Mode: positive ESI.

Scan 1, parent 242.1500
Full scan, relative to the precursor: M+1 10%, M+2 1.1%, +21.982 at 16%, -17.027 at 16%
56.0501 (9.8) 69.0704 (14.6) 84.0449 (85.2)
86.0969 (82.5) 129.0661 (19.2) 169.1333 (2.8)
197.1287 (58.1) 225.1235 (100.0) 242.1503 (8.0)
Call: [M+H]+ of C11H19N3O3; a weak lead is CC(C)CC1NC(=O)C(CCC(N)=O)NC1=O or something close to it. Likely class: Carboxylic acids and derivatives. Estimated probability 0.63. Eluted at 1.1 min. Collision energy 57.
Ranked candidates for C11H19N3O3 [M+H]+: 63% CC(C)CC1NC(=O)C(CCC(N)=O)NC1=O | 3% 3-(5-butan-2-yl-3,6-dioxopiperazin-2-yl)propanamide, CCC(C)C1NC(=O)C(CCC(N)=O)NC1=O (in silico) | 34% none of these
Peak assignments: 56.0501 C3H6N+ | 69.0704 C5H9+ | 84.0449 C4H6NO+ | 86.0969 C5H12N+ | 129.0661 C5H9N2O2+ | 197.1287 C10H17N2O2+ | 225.1235 C11H17N2O3+ | 242.1503 C11H20N3O3+ precursor

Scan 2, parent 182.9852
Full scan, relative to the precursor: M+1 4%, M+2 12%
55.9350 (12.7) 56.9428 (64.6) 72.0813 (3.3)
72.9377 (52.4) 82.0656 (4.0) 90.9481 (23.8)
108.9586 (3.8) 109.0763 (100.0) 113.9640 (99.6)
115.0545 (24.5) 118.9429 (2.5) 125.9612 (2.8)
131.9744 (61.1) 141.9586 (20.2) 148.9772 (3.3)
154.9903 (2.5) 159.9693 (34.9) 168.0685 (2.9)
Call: Likely inorganic or metal-containing ion. Estimated probability 0.80. Eluted at 1.1 min. Collision energy 57.

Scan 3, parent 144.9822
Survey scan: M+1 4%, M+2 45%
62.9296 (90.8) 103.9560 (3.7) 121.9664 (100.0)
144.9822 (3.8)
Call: Likely inorganic or metal-containing ion. Estimated probability 0.80. Eluted at 1.1 min. Collision energy 57.

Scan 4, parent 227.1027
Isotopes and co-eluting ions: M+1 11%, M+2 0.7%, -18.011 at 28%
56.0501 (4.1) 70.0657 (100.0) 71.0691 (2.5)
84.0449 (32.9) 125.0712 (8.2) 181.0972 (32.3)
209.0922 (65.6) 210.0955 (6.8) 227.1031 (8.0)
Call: [M+H]+ of C10H14N2O4; a weak lead is Cyclo(Pro-Glu), O=C(O)CCC1NC(=O)C2CCCN2C1=O or something close to it. Likely class: Carboxylic acids and derivatives. Estimated probability 0.64. Eluted at 1.1 min. Collision energy 57.
Ranked candidates for C10H14N2O4 [M+H]+: 64% Cyclo(Pro-Glu), O=C(O)CCC1NC(=O)C2CCCN2C1=O | 4% CC(C(=O)O)N1CC(=O)N2CCCC2C1=O | 32% none of these
Peak assignments: 56.0501 C3H6N+ | 70.0657 C4H8N+ | 84.0449 C4H6NO+ | 125.0712 C6H9N2O+ | 181.0972 C9H13N2O2+ | 209.0922 C10H13N2O3+ | 227.1031 C10H15N2O4+ precursor

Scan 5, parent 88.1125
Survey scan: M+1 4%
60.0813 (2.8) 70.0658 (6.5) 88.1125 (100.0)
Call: Ion C5H14N+, likely [M+H]+ of C5H13N; structure open. Eluted at 1.1 min. Collision energy 57.

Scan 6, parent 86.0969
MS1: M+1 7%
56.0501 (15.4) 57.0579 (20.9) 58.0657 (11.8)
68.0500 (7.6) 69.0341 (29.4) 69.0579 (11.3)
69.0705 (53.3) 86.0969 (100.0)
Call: Ion C5H12N+, likely [M+H]+ of C5H11N; structure open. Estimated probability 0.79. Eluted at 1.1 min. Collision energy 57.
Ranked candidates for C5H11N [M+H]+: 15% pentan-2-imine, CCCC(C)=N | 10% Piperidine, C1CCNCC1 | 75% none of these
Peak assignments: 56.0501 C3H6N+ | 58.0657 C3H8N+ | 69.0705 C5H9+ | 86.0969 C5H12N+ precursor

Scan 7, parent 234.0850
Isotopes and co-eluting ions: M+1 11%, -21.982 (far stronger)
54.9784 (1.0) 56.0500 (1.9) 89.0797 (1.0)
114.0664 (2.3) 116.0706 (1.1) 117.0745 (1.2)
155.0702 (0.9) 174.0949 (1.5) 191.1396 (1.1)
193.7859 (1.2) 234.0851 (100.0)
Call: Best ion formula, uncertain: C9H13N3NaO3+. This ion alone may not settle the call. Estimated probability 0.89. Eluted at 1.1 min. Collision energy 57.
Peak assignments: 54.9784 NaO2+ | 56.0500 C3H6N+ | 114.0664 C4H8N3O+ | 116.0706 C5H10NO2+ | 155.0702 C8H11O3+ | 234.0851 C9H13N3NaO3+ precursor

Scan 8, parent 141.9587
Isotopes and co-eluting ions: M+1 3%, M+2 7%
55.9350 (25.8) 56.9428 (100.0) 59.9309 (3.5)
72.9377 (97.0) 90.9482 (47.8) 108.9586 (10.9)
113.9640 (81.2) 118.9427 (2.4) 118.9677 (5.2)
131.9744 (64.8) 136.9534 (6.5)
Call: Likely inorganic or metal-containing ion. Estimated probability 0.80. Eluted at 1.1 min. Collision energy 57.

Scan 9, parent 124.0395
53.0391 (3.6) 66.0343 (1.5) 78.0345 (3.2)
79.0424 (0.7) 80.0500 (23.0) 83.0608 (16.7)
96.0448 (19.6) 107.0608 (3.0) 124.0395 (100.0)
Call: [M+H]+ of C6H5NO2, probably nicotinic acid, O=C(O)c1cccnc1. Likely class: Pyridines and derivatives. Estimated probability 0.71. The spectrum may be mixed. Eluted at 1.1 min. Collision energy 57.
Ranked candidates for C6H5NO2 [M+H]+: 71% nicotinic acid, O=C(O)c1cccnc1 | 7% Isonicotinic acid, O=C(O)c1ccncc1 | 3% 1,4-dihydrofuro[3,4-b]pyrrol-6-one, O=C1OCc2cc[nH]c21 | 19% none of these
Peak assignments: 53.0391 C4H5+ | 66.0343 C4H4N+ | 78.0345 C5H4N+ | 80.0500 C5H6N+ | 96.0448 C5H6NO+ | 124.0395 C6H6NO2+ precursor

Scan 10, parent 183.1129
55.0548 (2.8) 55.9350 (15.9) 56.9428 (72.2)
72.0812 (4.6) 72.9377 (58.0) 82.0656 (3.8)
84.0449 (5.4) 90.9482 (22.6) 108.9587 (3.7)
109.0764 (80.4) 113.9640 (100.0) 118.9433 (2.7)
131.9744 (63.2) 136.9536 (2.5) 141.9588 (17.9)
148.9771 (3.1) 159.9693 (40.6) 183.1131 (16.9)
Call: Likely inorganic or metal-containing ion. Estimated probability 0.80. The spectrum may be mixed. Eluted at 1.1 min. Collision energy 57.

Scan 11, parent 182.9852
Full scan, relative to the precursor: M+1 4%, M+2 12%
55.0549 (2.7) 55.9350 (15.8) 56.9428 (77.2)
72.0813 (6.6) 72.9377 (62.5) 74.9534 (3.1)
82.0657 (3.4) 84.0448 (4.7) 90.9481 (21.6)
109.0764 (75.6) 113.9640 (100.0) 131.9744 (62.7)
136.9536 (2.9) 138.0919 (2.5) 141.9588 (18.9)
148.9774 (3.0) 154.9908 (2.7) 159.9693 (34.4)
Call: Likely inorganic or metal-containing ion. Estimated probability 0.80. Eluted at 1.2 min. Collision energy 57.

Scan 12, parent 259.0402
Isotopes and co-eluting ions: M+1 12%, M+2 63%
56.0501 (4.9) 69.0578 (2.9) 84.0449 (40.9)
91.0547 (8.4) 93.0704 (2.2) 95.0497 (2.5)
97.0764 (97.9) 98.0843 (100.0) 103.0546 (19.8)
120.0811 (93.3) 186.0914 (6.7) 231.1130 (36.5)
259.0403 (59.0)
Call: [M+H]+ of C11H12Cl2N2O, probably Lofexidine, CC(Oc1c(Cl)cccc1Cl)C1=NCCN1. Estimated probability 0.71. Eluted at 1.2 min. Collision energy 57.
Ranked candidates for C11H12Cl2N2O [M+H]+: 71% Lofexidine, CC(Oc1c(Cl)cccc1Cl)C1=NCCN1 | 29% none of these
Peak assignments: 56.0501 C3H6N+ | 84.0449 C4H6NO+ | 91.0547 C7H7+ | 97.0764 C5H9N2+ | 103.0546 C8H7+ | 120.0811 C8H10N+ | 259.0403 C11H13Cl2N2O+ precursor

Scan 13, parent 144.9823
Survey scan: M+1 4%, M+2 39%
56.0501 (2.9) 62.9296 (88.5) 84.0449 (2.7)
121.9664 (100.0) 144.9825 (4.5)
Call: Likely inorganic or metal-containing ion. Estimated probability 0.80. Eluted at 1.2 min. Collision energy 57.

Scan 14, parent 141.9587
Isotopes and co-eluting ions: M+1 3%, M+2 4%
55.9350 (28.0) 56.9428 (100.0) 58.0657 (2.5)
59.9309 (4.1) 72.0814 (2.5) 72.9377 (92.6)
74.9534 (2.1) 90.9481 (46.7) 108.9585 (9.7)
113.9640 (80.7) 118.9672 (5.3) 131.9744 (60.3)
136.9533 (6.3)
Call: Likely inorganic or metal-containing ion. Estimated probability 0.80. Eluted at 1.2 min. Collision energy 57.

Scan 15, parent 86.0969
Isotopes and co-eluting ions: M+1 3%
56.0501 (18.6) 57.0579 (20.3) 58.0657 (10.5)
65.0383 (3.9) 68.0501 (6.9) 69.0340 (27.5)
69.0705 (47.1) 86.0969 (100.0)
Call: Ion C5H12N+, likely [M+H]+ of C5H11N; structure open. Estimated probability 0.79. Eluted at 1.2 min. Collision energy 57.
Ranked candidates for C5H11N [M+H]+: 15% pentan-2-imine, CCCC(C)=N | 10% Piperidine, C1CCNCC1 | 75% none of these
Peak assignments: 56.0501 C3H6N+ | 58.0657 C3H8N+ | 69.0705 C5H9+ | 86.0969 C5H12N+ precursor

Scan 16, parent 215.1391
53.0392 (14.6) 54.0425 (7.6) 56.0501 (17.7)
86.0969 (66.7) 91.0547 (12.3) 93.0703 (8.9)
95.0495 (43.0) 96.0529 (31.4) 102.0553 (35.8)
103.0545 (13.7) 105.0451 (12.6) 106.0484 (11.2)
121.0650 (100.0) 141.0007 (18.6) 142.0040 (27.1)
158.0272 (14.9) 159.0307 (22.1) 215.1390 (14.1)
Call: Best ion formula, uncertain: C10H19N2O3+. This scan alone may not settle the call. Estimated probability 0.71. The spectrum may be mixed. Eluted at 1.2 min. Collision energy 57.
Peak assignments: 53.0392 C4H5+ | 56.0501 C3H6N+ | 86.0969 C5H12N+ | 91.0547 C7H7+ | 93.0703 C7H9+ | 95.0495 C6H7O+ | 102.0553 C4H8NO2+ | 103.0545 C8H7+ | 105.0451 C6H5N2+ | 121.0650 C8H9O+ | 215.1390 C10H19N2O3+ precursor

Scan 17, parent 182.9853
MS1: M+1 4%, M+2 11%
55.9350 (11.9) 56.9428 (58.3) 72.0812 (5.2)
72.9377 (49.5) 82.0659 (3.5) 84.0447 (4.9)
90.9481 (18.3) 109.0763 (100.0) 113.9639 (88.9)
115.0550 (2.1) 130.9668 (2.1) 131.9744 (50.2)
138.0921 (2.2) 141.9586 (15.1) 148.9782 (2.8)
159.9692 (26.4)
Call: Likely inorganic or metal-containing ion. Estimated probability 0.80. Eluted at 1.2 min. Collision energy 57.

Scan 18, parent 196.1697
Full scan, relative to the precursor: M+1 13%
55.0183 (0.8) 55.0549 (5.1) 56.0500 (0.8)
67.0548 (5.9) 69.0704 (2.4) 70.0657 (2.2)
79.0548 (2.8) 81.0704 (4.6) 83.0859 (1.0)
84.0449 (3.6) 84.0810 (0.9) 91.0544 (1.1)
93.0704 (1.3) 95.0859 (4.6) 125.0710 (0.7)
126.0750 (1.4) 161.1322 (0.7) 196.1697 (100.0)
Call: Ion C12H22NO+, likely [M+H]+ of C12H21NO; structure open. Estimated probability 0.74. Eluted at 1.2 min. Collision energy 57.
Ranked candidates for C12H21NO [M+H]+: 16% 5-[(E)-oct-1-enyl]pyrrolidin-2-one, CCCCCCC=CC1CCC(=O)N1 | 84% none of these
Peak assignments: 55.0183 C3H3O+ | 55.0549 C4H7+ | 56.0500 C3H6N+ | 67.0548 C5H7+ | 69.0704 C5H9+ | 70.0657 C4H8N+ | 79.0548 C6H7+ | 81.0704 C6H9+ | 83.0859 C6H11+ | 84.0449 C4H6NO+ | 84.0810 C5H10N+ | 91.0544 C7H7+ | 93.0704 C7H9+ | 95.0859 C7H11+ | 161.1322 C12H17+ | 196.1697 C12H22NO+ precursor

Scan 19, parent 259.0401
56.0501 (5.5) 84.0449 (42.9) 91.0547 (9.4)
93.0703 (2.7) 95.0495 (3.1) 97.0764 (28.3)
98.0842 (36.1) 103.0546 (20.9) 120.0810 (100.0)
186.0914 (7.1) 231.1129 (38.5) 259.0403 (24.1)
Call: [M+H]+ of C11H12Cl2N2O, probably Lofexidine, CC(Oc1c(Cl)cccc1Cl)C1=NCCN1. Likely class: Benzene and substituted derivatives. Estimated probability 0.71. The spectrum may be mixed. Eluted at 1.2 min. Collision energy 57.
Ranked candidates for C11H12Cl2N2O [M+H]+: 71% Lofexidine, CC(Oc1c(Cl)cccc1Cl)C1=NCCN1 | 29% none of these
Peak assignments: 56.0501 C3H6N+ | 84.0449 C4H6NO+ | 91.0547 C7H7+ | 97.0764 C5H9N2+ | 103.0546 C8H7+ | 120.0810 C8H10N+ | 259.0403 C11H13Cl2N2O+ precursor

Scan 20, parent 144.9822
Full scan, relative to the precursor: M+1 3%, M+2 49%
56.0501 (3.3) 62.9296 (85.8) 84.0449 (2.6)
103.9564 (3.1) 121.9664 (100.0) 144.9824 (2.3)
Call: Likely inorganic or metal-containing ion. Estimated probability 0.80. Eluted at 1.3 min. Collision energy 57.

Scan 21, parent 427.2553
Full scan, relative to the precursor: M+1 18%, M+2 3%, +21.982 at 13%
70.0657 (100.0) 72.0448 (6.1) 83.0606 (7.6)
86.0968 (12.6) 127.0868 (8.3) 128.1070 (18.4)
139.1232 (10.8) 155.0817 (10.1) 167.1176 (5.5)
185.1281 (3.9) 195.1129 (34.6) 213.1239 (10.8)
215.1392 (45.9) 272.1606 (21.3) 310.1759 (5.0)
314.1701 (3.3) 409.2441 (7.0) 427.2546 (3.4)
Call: Ion C20H35N4O6+, likely [M+H]+ of C20H34N4O6; structure open. Likely class: Polypeptides. Estimated probability 0.89. Eluted at 1.3 min. Collision energy 57.
Ranked candidates for C20H34N4O6 [M+H]+: 12% CC(=O)NC(CC(C)C)C(=O)NCC(=O)N1CCCC1C(=O)NC(C(=O)O)C(C)C (in silico) | 88% none of these
Peak assignments: 70.0657 C4H8N+ | 72.0448 C3H6NO+ | 83.0606 C4H7N2+ | 86.0968 C5H12N+ | 127.0868 C6H11N2O+ | 128.1070 C7H14NO+ | 139.1232 C8H15N2+ | 155.0817 C7H11N2O2+ | 167.1176 C9H15N2O+ | 195.1129 C10H15N2O2+ | 213.1239 C10H17N2O3+ | 215.1392 C10H19N2O3+ | 272.1606 C12H22N3O4+ | 427.2546 C20H35N4O6+ precursor

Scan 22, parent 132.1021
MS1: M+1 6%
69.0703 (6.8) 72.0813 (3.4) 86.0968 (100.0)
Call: [M+H]+ of C6H13NO2; a weak lead is Leucine, CC(C)CC(N)C(=O)O or something close to it. Likely class: Carboxylic acids and derivatives. Estimated probability 0.55. Eluted at 1.3 min. Collision energy 57.
Ranked candidates for C6H13NO2 [M+H]+: 27% Leucine, CC(C)CC(N)C(=O)O | 9% Isoleucine, CCC(C)C(N)C(=O)O | 64% none of these
Peak assignments: 69.0703 C5H9+ | 86.0968 C5H12N+

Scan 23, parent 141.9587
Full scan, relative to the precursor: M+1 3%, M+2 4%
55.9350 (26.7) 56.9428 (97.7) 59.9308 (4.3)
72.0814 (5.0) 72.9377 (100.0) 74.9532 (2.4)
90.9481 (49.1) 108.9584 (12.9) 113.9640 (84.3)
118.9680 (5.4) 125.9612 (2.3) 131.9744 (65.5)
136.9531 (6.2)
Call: Likely inorganic or metal-containing ion. Estimated probability 0.80. Eluted at 1.3 min. Collision energy 57.

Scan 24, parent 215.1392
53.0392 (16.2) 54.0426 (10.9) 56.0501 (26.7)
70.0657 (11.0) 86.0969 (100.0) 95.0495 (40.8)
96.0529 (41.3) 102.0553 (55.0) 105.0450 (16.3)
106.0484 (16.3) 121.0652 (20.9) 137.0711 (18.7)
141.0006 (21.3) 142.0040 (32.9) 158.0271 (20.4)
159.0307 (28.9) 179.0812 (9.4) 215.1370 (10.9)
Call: Ion C10H19N2O3+, likely [M+H]+ of C10H18N2O3; structure open. Likely class: Carboxylic acids and derivatives. Estimated probability 0.72. The spectrum may be mixed. Eluted at 1.3 min. Collision energy 57.
Peak assignments: 53.0392 C4H5+ | 56.0501 C3H6N+ | 70.0657 C4H8N+ | 86.0969 C5H12N+ | 95.0495 C6H7O+ | 102.0553 C4H8NO2+ | 105.0450 C6H5N2+ | 121.0652 C8H9O+ | 137.0711 C7H9N2O+

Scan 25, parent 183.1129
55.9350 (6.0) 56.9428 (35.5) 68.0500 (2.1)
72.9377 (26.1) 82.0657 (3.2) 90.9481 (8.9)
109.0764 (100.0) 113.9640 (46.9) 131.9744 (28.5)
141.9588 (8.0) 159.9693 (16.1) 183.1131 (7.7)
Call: Likely inorganic or metal-containing ion. This scan alone may not settle the call. Estimated probability 0.78. The spectrum may be mixed. Eluted at 1.3 min. Collision energy 57.

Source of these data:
Instrument: Thermo Q Exactive HF hybrid Orbitrap
This injection: treatment: Lofexidinehydrochloride; run type: medium control; medium: Brain Heart Infusion; material: bacterial growth medium; dose: 20 µM; chromatography: HILIC; ACQUITY UPLC BEH Amide (150 x 2.1mm,1.7um)
Title: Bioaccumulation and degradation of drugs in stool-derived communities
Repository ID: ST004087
